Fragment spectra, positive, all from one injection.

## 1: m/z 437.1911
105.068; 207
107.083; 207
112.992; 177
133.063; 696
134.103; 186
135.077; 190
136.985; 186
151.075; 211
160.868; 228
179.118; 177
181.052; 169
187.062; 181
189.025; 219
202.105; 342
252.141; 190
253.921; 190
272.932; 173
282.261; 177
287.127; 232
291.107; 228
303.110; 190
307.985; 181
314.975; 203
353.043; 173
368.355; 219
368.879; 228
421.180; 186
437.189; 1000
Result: Best ion formula, uncertain: C24H30NaO6+. Another ion of the same compound would help confirm this. Some main peaks are unassigned, so the spectrum may be mixed. RT = 5.5 min

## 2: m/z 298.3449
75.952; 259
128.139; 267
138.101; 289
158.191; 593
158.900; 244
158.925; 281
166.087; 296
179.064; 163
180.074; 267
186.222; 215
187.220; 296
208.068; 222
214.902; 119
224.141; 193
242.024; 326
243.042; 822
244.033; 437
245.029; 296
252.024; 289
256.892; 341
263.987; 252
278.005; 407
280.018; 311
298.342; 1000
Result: Best ion formula, uncertain: C20H44N+. A better scan would help confirm this. Some main peaks are unassigned, so the spectrum may be mixed. RT = 5.7 min

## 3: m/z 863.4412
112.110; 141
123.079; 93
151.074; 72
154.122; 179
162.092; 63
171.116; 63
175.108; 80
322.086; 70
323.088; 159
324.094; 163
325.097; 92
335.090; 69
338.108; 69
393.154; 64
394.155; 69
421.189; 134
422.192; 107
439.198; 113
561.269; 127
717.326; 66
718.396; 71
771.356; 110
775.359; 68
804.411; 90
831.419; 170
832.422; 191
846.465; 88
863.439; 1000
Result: Best ion formula, uncertain: C46H63N4O12+. Estimated probability 0.58. RT = 4.7 min.
Fragment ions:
  m/z 112.110 C7H14N+
  m/z 123.079 C8H11O+
  m/z 151.074 C9H11O2+
  m/z 154.122 C9H16NO+
  m/z 162.092 C10H12NO+
  m/z 171.116 C13H15+
  m/z 175.108 C7H15N2O3+
  m/z 338.108 C12H20NO10+
  m/z 804.411 C44H58N3O11+ loss of C2H5NO
  m/z 831.419 C45H59N4O11+ loss of CH4O
  m/z 863.439 C46H63N4O12+ precursor

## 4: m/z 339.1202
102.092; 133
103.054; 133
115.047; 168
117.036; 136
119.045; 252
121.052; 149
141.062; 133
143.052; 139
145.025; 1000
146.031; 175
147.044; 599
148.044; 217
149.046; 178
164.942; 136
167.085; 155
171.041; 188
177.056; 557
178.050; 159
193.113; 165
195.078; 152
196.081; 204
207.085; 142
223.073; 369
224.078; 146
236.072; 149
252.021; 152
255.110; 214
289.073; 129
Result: Ion formula C20H19O5+; adduct and structure open. Some main peaks are unassigned, so the spectrum may be mixed. RT = 5.2 min

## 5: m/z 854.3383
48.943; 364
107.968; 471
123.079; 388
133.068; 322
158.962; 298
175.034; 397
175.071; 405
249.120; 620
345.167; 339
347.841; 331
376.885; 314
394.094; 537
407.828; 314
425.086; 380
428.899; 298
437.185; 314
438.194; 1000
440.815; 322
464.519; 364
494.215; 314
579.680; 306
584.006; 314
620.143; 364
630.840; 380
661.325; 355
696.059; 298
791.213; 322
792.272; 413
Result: Best ion formula, uncertain: C47H52NO14+. Another ion of the same compound would help confirm this. Some main peaks are unassigned, so the spectrum may be mixed. RT = 5.3 min

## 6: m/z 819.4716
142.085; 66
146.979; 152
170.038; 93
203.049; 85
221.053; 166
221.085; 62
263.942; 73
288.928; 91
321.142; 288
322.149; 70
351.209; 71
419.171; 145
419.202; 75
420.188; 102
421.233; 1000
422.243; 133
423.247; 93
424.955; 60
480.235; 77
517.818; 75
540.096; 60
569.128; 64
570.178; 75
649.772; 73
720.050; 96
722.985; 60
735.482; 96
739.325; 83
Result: [2M+Na]+ of C18H39O7P; best candidate, uncertain: Tri(butoxyethyl)phosphate, CCCCOCCOP(=O)(OCCOCCCC)OCCOCCCC. Another ion of the same compound would help confirm this. Estimated probability 0.52. RT = 6.0 min

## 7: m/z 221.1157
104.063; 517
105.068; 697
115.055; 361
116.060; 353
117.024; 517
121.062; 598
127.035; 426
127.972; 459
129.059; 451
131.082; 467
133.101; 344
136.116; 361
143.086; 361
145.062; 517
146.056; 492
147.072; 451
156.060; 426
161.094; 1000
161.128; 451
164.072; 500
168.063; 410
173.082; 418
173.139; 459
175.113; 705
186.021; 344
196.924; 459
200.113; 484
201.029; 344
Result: Best ion formula, uncertain: C13H17O3+. Some main peaks are unassigned, so the spectrum may be mixed. RT = 6.0 min

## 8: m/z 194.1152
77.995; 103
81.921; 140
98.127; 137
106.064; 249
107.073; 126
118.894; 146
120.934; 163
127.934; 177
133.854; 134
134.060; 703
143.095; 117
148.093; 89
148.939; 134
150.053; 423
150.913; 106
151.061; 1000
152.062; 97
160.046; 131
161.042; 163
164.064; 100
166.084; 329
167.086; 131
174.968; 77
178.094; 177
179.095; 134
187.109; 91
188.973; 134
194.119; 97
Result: [M+H]+ of C11H15NO2; best candidate, uncertain: Ethyl 4-(dimethylamino)benzoate, CCOC(=O)c1ccc(N(C)C)cc1. Estimated probability 0.52. RT = 5.1 min.
Fragment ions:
  m/z 77.995 C4NO+ loss of C7H16O
  m/z 106.064 C7H8N+ loss of C4H8O2
  m/z 134.060 C8H8NO+ loss of C3H8O
  m/z 150.053 C8H8NO2+ loss of C3H8
  m/z 166.084 C9H12NO2+ loss of C2H4
  m/z 194.119 C11H16NO2+ precursor

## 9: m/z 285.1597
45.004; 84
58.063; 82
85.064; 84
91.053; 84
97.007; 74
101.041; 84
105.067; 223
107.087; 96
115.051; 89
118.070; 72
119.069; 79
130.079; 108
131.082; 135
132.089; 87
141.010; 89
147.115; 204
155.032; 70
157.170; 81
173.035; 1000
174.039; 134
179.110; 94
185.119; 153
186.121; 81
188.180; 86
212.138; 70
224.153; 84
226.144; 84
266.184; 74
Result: C15H26O3P+; most likely C15H25O3P as [M+H]+. No structure assigned. Likely class: Benzene and substituted derivatives. A better scan would help confirm this. Estimated probability 0.88. RT = 5.9 min.
Fragment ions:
  m/z 91.053 C7H7+ loss of C8H19O3P
  m/z 147.115 C11H15+ loss of C4H11O3P
  m/z 173.035 C7H10O3P+ loss of C8H16

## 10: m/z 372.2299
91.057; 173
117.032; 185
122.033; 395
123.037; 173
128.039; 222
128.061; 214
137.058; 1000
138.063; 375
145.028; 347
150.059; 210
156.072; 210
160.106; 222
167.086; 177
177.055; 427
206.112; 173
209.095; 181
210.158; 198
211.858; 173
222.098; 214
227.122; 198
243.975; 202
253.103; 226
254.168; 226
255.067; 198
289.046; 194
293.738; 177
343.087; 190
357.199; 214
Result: Best ion formula, uncertain: C26H30NO+. A better scan would help confirm this. Some main peaks are unassigned, so the spectrum may be mixed. RT = 5.1 min

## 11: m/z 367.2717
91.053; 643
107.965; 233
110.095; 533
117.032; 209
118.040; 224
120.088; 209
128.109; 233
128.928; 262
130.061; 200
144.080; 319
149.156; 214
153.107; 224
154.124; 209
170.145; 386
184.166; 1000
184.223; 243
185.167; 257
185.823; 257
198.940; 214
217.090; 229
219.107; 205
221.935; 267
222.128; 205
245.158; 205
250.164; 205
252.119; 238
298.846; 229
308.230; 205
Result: Best ion formula, uncertain: C24H35N2O+. Some main peaks are unassigned, so the spectrum may be mixed. RT = 4.9 min

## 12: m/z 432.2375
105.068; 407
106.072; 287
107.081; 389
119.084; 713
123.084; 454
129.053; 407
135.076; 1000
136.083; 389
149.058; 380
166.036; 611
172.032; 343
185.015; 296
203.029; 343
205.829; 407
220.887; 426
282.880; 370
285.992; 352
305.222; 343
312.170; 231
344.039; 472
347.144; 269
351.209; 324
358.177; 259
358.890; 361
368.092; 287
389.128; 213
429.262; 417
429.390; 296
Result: Best ion formula, uncertain: C24H34NO6+. Another ion of the same compound would help confirm this. Some main peaks are unassigned, so the spectrum may be mixed. RT = 5.3 min

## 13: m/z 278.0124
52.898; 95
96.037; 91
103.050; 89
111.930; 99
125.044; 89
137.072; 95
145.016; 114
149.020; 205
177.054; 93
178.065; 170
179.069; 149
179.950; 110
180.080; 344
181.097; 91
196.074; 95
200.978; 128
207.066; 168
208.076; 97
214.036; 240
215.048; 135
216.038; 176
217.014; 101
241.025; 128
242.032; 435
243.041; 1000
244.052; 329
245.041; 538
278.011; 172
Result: Best ion formula, uncertain: C14H10Cl2NO+. Some main peaks are unassigned, so the spectrum may be mixed. RT = 5.7 min

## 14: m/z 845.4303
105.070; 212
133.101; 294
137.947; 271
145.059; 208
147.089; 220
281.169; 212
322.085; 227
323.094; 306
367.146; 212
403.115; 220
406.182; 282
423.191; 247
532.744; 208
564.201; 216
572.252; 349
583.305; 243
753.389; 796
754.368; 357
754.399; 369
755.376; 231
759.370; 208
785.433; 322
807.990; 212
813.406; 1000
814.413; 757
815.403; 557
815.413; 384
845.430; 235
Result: C46H61N4O11+; most likely C46H60N4O11 as [M+H]+. No structure assigned. A better scan would help confirm this. Estimated probability 0.70. RT = 4.8 min.
Fragment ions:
  m/z 105.070 C8H9+
  m/z 133.101 C10H13+
  m/z 145.059 C5H9N2O3+
  m/z 281.169 C11H25N2O6+
  m/z 564.201 C29H30N3O9+
  m/z 754.368 C43H52N3O9+ loss of C3H9NO2
  m/z 813.406 C45H57N4O10+ loss of CH4O
  m/z 845.430 C46H61N4O11+ precursor
Possible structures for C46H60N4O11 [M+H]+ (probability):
  0.11 C=C1C=CC=C(C)C(=O)Nc2c(O)c3c(O)c(C)c4c(c3c3c2=NC2(CCN(CC(C)C)CC2)N=3)C(=O)C(C)(OC=CC(OC)C(C)C(OC(C)=O)C(C)C(O)C(C)C1O)O4
  0.04 C=CCN1CCC2(CC1)CN=c1c3c(O)c4c(O)c(C)c5c(c4c1=N2)C(=O)C(C)(OC=CC(OC)C(C)C(OC(C)=O)C(C)C(O)C(C)C(O)C(C)C=CC=C(C)C(=O)N3)O5
  0.04 COC1C=COC2(C)Oc3c(C)c(O)c4c(O)c(c5c(c4c3C2=O)=NC2(CCN(CC(C)C)CC2)N=5)NC(=O)C(C)=CC=CC(C)C(O)C(C)C(=O)C(C)C(OC(C)=O)C1C
  0.03 C=C(C)CN1CCC2(CC1)N=c1c3c(O)c4c(O)c(C)c5c(c4c1=N2)C(=O)C(C)(OC=CC(OC)C(C)C(OC(C)=O)C(C)C(O)C(C)C(O)C(C)C=CC=C(C)C(=O)N3)O5
  0.78 something else

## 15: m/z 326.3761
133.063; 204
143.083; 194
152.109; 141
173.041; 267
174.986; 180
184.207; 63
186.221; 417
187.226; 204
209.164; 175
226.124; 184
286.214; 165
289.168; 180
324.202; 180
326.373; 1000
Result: [M]+ of C22H48N; a weak lead is Didecyl-dimethylammonium, CCCCCCCCCC[N+](C)(C)CCCCCCCCCC or something close to it. Some main peaks are unassigned, so the spectrum may be mixed. RT = 6.1 min

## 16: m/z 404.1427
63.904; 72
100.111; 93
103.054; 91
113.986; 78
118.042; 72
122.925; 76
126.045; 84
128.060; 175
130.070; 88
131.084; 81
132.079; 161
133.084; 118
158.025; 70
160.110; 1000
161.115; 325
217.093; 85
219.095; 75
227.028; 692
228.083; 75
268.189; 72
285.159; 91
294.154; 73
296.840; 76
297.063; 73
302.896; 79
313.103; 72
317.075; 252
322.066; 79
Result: [M+H]+ of C20H19F6NO, probably FC(F)(F)c1cc(COC2CCCNC2c2ccccc2)cc(C(F)(F)F)c1. Estimated probability 0.83. RT = 4.7 min.
Fragment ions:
  m/z 100.111 C6H14N+
  m/z 131.084 C10H11+
  m/z 132.079 C9H10N+
  m/z 160.110 C11H14N+ from *C1CCCNC1c1ccccc1
  m/z 219.095 C14H13F2+ loss of C6H7F4NO
  m/z 227.028 C9H5F6+ from *Cc1cc(C(F)(F)F)cc(C(F)(F)F)c1
  m/z 317.075 C16H11F6+ loss of C4H9NO
  m/z 322.066 C14H10F6NO+ loss of C6H10
Possible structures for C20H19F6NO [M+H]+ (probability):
  0.83 FC(F)(F)c1cc(COC2CCCNC2c2ccccc2)cc(C(F)(F)F)c1
  0.17 something else

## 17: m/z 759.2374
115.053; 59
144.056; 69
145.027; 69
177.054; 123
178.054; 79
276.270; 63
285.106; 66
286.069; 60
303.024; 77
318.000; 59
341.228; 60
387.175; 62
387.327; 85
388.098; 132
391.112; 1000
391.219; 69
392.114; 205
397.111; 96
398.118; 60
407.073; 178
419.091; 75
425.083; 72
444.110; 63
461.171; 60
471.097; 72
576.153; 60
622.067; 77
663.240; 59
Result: [2M+Na]+ of C21H20O6; best candidate, uncertain: curcumin, COc1cc(C=CC(=O)CC(=O)C=Cc2ccc(O)c(OC)c2)ccc1O. Another ion of the same compound would help confirm this. Estimated probability 0.69. RT = 5.2 min.
Fragment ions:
  m/z 177.054 C10H9O3+
  m/z 285.106 C15H18NaO4+

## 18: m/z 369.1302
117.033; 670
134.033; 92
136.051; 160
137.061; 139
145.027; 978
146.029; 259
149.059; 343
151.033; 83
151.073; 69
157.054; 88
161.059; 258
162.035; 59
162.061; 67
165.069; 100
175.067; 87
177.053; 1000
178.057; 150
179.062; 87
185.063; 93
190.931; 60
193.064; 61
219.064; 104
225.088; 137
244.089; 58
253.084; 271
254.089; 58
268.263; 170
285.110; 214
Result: [M+H]+ of C21H20O6, probably curcumin, COc1cc(C=CC(=O)CC(=O)C=Cc2ccc(O)c(OC)c2)ccc1O. Likely class: Diarylheptanoids. Estimated probability 0.84. RT = 5.2 min.
Fragment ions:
  m/z 117.033 C8H5O+
  m/z 137.061 C8H9O2+
  m/z 145.027 C9H5O2+
  m/z 149.059 C9H9O2+ from *C=Cc1ccc(O)c(OC)c1
  m/z 161.059 C10H9O2+
  m/z 165.069 C13H9+
  m/z 177.053 C10H9O3+ feruloyl acylium
  m/z 193.064 C14H9O+ loss of C7H12O5
  m/z 219.064 C12H11O4+ from *C(=O)CC(=O)C=Cc1ccc(O)c(OC)c1
  m/z 225.088 C15H13O2+ loss of C6H8O4
  m/z 253.084 C16H13O3+ loss of C5H8O3
  m/z 285.110 C17H17O4+ loss of C4H4O2
Possible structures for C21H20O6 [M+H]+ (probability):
  0.84 curcumin, COc1cc(C=CC(=O)CC(=O)C=Cc2ccc(O)c(OC)c2)ccc1O
  0.16 something else

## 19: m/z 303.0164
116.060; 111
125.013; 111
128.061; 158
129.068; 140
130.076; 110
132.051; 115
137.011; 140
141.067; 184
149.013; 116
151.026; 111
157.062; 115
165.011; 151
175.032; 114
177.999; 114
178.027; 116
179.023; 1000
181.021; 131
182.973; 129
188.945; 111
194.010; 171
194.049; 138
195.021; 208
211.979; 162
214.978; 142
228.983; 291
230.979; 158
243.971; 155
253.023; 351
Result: [M+H]+ of C13H12Cl2O4; best candidate, uncertain: Ethacrynic acid, C=C(CC)C(=O)c1ccc(OCC(=O)O)c(Cl)c1Cl. Estimated probability 0.61. RT = 5.0 min.
Fragment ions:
  m/z 129.068 C10H9+ loss of C3H4Cl2O4
  m/z 165.011 C9H6ClO+ loss of C4H7ClO3
  m/z 175.032 C11H8Cl+ loss of C2H5ClO4
  m/z 179.023 C10H8ClO+ loss of C3H5ClO3
  m/z 195.021 C10H8ClO2+ loss of C3H5ClO2
  m/z 228.983 C10H7Cl2O2+ loss of C3H6O2
  m/z 253.023 C12H10ClO4+ loss of CH3Cl
Possible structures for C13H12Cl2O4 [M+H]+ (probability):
  0.61 Ethacrynic acid, C=C(CC)C(=O)c1ccc(OCC(=O)O)c(Cl)c1Cl
  0.39 something else

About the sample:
MS platform: maXis
Study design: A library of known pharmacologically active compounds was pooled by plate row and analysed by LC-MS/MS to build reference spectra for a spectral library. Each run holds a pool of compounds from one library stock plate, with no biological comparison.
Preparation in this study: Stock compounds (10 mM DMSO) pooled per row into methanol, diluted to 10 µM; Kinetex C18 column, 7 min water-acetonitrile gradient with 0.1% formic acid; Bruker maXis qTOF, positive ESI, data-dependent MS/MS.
This injection: dose: 10 µM; run type: standard; extract: methanol
Data set: NIH Pharmacologically Active Library
